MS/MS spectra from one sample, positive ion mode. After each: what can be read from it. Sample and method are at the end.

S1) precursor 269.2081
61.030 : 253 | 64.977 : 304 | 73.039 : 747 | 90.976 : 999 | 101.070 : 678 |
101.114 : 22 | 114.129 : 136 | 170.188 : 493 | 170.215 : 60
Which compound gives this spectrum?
Not annotated.

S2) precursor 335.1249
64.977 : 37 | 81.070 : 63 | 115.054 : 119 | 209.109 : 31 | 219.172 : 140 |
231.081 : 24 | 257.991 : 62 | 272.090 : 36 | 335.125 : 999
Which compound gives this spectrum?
Low-mass fragments fit 115.054 C9H7+, 81.070 C6H9+. Ranked ion formulas (unconfirmed): C17H23N2OS2+ 0.16.

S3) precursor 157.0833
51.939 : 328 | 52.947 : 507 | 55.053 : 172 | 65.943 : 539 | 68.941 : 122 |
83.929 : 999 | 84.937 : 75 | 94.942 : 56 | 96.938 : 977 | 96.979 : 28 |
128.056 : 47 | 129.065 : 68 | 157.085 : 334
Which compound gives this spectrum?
Likely inorganic or metal-containing ion. (p = 0.80).

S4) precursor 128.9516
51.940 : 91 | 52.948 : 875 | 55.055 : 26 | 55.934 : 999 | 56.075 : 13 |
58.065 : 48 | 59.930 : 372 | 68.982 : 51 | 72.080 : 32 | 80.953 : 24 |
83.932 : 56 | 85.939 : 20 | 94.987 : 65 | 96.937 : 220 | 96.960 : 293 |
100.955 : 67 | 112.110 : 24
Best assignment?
Likely inorganic or metal-containing ion. (p = 0.80).

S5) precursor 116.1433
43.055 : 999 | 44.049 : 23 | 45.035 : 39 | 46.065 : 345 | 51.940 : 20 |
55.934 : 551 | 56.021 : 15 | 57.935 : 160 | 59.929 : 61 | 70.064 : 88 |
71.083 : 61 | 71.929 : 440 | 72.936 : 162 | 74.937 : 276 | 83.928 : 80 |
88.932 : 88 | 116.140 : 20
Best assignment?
C7H18N+; most likely C7H17N as [M+H]+. No structure assigned. Some main peaks are unassigned, so the spectrum may be mixed.

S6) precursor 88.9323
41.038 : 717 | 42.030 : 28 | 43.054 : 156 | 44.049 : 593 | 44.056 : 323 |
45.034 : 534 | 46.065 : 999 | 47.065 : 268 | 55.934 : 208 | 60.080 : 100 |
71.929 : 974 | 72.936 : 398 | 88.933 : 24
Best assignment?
Reads as iron adduct ion (FeHO2+). (p = 0.97).

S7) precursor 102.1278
41.039 : 96 = C3H5+ (C3H11N lost) | 44.050 : 163 = C2H6N+ (C4H10 lost) | 46.029 : 36 | 46.065 : 674 = C2H8N+ (C4H8 lost) | 55.053 : 27 |
57.071 : 83 | 58.065 : 999 = C3H8N+ (C3H8 lost) | 72.081 : 212 = C4H10N+ (C2H6 lost) | 72.935 : 42 | 73.936 : 33 |
74.059 : 15 | 74.096 : 506 = C4H12N+ (C2H4 lost) | 87.066 : 19 | 102.127 : 725 = C6H16N+ precursor
What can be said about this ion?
[M+H]+ of C6H15N, probably Triethylamine, CCN(CC)CC. Class: Organonitrogen compounds. (p = 0.80).
Candidates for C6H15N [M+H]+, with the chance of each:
Triethylamine, CCN(CC)CC, p=0.80
other, p=0.20

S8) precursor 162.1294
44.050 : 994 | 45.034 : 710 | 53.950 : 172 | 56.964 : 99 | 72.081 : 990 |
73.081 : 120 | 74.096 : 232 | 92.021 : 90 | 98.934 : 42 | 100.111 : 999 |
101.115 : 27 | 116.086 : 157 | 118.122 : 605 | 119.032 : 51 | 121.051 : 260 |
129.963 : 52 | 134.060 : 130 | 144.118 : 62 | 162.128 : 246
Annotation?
Low-mass fragments fit 100.111 C6H14N+, 74.096 C4H12N+, 72.081 C4H10N+, 44.050 C2H6N+.

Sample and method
Organism or sample type: Homo sapiens
MS platform: 6545 Q-TOF LC/MS
Dataset: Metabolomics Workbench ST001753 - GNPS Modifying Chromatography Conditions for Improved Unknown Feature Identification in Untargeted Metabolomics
